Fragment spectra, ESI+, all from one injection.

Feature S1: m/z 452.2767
strong (>30%): 311.259 [C19H35O3+] 452.275 [C21H43NO7P+ precursor] 312.258
medium (5-30%): 178.926 238.032 184.071 350.014 335.945 372.847 394.957 81.068 314.263 400.050 435.274
Best ion formula, uncertain: C21H43NO7P+. RT = 3.5 min

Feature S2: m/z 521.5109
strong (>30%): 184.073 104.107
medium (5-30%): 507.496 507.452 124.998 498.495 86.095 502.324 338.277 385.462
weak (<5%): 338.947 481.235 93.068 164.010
Low-mass fragments fit 104.107 C5H14NO+, 86.095 C5H12N+. Often a marker: 104.107 (choline); isomers are possible. RT = 3.8 min

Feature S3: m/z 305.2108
strong (>30%): 305.210 [C19H29O3+ precursor] 263.199 [C17H27O2+]
medium (5-30%): 217.158 [C15H21O+] 161.095 [C11H13O+] 264.202 219.171 235.167 232.184 179.106 [C11H15O2+] 290.164 303.267 149.093 221.126 261.952
Best ion formula, uncertain: C19H29O3+. RT = 4.3 min

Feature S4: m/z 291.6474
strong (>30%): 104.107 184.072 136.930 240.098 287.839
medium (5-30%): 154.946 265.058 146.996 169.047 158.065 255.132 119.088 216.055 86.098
Unknown. RT = 3.9 min

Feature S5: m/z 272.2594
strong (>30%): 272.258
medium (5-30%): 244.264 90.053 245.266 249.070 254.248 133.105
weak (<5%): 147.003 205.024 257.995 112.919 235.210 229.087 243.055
Best ion formula, uncertain: C16H34NO2+. RT = 4.6 min

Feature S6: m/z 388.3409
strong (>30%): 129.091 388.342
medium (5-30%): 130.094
Tentative formulas, best first: C22H46NO4+ (31% of fragment height). RT = 4.2 min

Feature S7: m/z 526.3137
strong (>30%): 341.304 [C21H41O3+] 526.312 [C24H49NO9P+ precursor] 421.272 [C21H42O6P+]
medium (5-30%): 508.304 [C24H47NO8P+] 342.308 106.049 [C3H8NO3+] 88.039 [C3H6NO2+] 173.020 [C3H10O6P+] 354.300 [C21H40NO3+] 155.010 [C3H8O5P+] 509.305 422.268 [C20H41NO6P+] 343.314 260.052 [C6H15NO8P+]
A weak lead: LPS 18:0, C24H48NO9P, [M+H]+. RT = 5.0 min

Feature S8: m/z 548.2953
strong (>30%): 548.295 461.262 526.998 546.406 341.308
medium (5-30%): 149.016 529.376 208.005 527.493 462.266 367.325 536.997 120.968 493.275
A weak lead: LPS 18:0, C24H48NO9P, [M+Na]+. RT = 4.9 min

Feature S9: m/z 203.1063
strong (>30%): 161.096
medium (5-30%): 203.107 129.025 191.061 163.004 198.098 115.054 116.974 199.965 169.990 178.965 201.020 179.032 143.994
C13H15O2+; most likely C13H14O2 as [M+H]+. No structure assigned. Much of the strong signal is not assigned to this ion. RT = 4.4 min

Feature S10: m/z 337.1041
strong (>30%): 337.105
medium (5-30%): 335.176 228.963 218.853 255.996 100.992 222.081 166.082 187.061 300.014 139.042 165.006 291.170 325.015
Ion formula C18H18NaO5+; adduct and structure open. Another ion of the same compound would help confirm this. RT = 3.6 min

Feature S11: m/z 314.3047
strong (>30%): 296.293 [C19H38NO+]
medium (5-30%): 149.060 256.014 290.136 301.022 272.144 137.130 193.071 159.026 170.986 136.123 255.039 257.156 279.987
Best ion formula, uncertain: C19H40NO2+. RT = 3.9 min

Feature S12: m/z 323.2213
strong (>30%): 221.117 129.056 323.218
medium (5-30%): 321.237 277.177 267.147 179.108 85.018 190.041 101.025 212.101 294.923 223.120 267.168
Best ion formula, uncertain: C19H31O4+. RT = 4.6 min

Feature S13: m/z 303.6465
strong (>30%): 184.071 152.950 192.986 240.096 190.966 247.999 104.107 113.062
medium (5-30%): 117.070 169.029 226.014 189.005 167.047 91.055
Low-mass fragments fit 91.055 C7H7+. Often a marker: 91.055 (benzyl or tropylium); isomers are possible. RT = 3.9 min

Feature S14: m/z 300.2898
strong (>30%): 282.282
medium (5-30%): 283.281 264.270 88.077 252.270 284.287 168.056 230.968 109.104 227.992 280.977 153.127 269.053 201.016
Ion formula C18H38NO2+; adduct and structure open. RT = 3.6 min

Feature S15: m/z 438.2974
strong (>30%): 438.298 [C21H45NO6P+ precursor] 266.285 [C18H36N+]
medium (5-30%): 284.295 [C18H38NO+] 364.260 [C18H39NO4P+]
weak (<5%): 420.293 155.010 [C3H8O5P+] 421.297 198.054 267.288 412.339 395.260 397.265 125.003 360.021
A weak lead: LPE O-16:1, C21H44NO6P, [M+H]+. RT = 4.2 min

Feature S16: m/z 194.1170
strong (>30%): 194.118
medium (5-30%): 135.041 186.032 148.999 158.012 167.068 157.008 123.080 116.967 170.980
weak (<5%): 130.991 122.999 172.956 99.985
Best ion formula, uncertain: C11H16NO2+. This scan alone may not settle the call. RT = 3.5 min

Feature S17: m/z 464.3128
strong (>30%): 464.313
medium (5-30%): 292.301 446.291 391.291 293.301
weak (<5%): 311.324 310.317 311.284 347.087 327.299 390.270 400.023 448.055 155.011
Ion formula C23H47NO6P+; adduct and structure open. This scan alone may not settle the call. RT = 4.5 min

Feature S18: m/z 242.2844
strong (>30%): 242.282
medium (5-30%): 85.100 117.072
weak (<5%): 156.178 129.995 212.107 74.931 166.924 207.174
Ion formula C16H36N+; adduct and structure open. RT = 4.7 min

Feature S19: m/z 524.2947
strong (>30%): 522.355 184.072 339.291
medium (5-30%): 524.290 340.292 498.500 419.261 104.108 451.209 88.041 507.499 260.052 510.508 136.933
Best ion formula, uncertain: C24H47NO9P+. This scan alone may not settle the call. RT = 4.3 min

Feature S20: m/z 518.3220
strong (>30%): 518.322 [C24H50NNaO7P+ precursor] 104.106 [C5H14NO+] 459.248 [C21H41NaO7P+] 515.314
medium (5-30%): 515.817 460.251 313.275 [C19H37O3+] 516.321 478.325
weak (<5%): 86.095 516.820 146.982 [C2H5NaO4P+] 184.075 [C12H10NO+] 295.760
Likely the lipid LPC 16:0 (C24H50NO7P, [M+Na]+). RT = 4.1 min

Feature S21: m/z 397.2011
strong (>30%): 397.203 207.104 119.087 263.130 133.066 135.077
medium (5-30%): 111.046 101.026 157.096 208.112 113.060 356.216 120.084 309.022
Best ion formula, uncertain: C24H29O5+. Much of the strong signal is not assigned to this ion. RT = 4.9 min

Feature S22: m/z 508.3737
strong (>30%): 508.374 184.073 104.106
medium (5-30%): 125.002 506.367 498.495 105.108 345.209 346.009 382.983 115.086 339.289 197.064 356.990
Best ion formula, uncertain: C26H55NO6P+. RT = 4.6 min

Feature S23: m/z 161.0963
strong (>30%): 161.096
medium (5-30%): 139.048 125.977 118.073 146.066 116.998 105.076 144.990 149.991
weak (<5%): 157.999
Best ion formula, uncertain: C11H13O+. May be an in-source fragment. RT = 4.4 min

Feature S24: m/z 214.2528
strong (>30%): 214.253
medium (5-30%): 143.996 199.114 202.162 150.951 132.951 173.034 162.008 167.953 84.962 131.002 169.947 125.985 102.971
Best ion formula, uncertain: C14H32N+. RT = 3.5 min

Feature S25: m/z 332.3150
strong (>30%): 332.316 [C19H42NO3+ precursor]
medium (5-30%): 122.081 [C4H12NO3+] 330.299
weak (<5%): 118.086 [C5H12NO2+] 102.057 149.057 284.293 [C18H38NO+] 104.072 85.099 256.262 [C16H34NO+] 232.271 235.972 298.939 206.952
Best ion formula, uncertain: C19H42NO3+. This scan alone may not settle the call. RT = 3.6 min

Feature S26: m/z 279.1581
strong (>30%): 149.024 [C8H5O3+]
medium (5-30%): 151.027 205.084 205.031 121.026 167.029 186.983 150.027 243.158 207.059 244.970 273.858
weak (<5%): 140.001 134.978
C16H23O4+; most likely C16H22O4 as [M+H]+. No structure assigned. RT = 4.7 min.
Possible structures for C16H22O4 [M+H]+ (probability): Dibutyl phthalate, CCCCOC(=O)c1ccccc1C(=O)OCCCC: 0.09 | Diisobutyl phthalate, CC(C)COC(=O)c1ccccc1C(=O)OCC(C)C: 0.06 | Octyl hydrogen phthalate, CCCCCCCCOC(=O)c1ccccc1C(=O)O: 0.04 | something else: 0.81

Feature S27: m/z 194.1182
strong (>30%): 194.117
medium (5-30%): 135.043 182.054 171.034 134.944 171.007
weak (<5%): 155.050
Best ion formula, uncertain: C11H16NO2+. RT = 3.9 min

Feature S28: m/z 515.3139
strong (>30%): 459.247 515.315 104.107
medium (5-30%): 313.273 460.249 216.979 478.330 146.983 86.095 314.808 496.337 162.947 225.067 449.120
Low-mass fragments fit 104.107 C5H14NO+, 86.095 C5H12N+. Often a marker: 104.107 (choline); isomers are possible. RT = 4.1 min

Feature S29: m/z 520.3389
strong (>30%): 184.073 [C5H15NO4P+] 520.339 [C26H51NO7P+ precursor]
medium (5-30%): 185.079 498.497
weak (<5%): 86.094 507.493 337.277
C26H51NO7P+; most likely C26H50NO7P as [M+H]+. No structure assigned. This scan alone may not settle the call. RT = 3.7 min

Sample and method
Organism or sample type: Mus musculus
Instrument: Bruker impact HD (Q-TOF)
Study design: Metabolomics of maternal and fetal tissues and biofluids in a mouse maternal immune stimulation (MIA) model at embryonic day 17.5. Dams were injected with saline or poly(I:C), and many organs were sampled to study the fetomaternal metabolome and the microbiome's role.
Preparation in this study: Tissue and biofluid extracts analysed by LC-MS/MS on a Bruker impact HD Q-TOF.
Time: embryonic day 17.5
Treatment: poly(I:C) (maternal immune stimulation)
Project: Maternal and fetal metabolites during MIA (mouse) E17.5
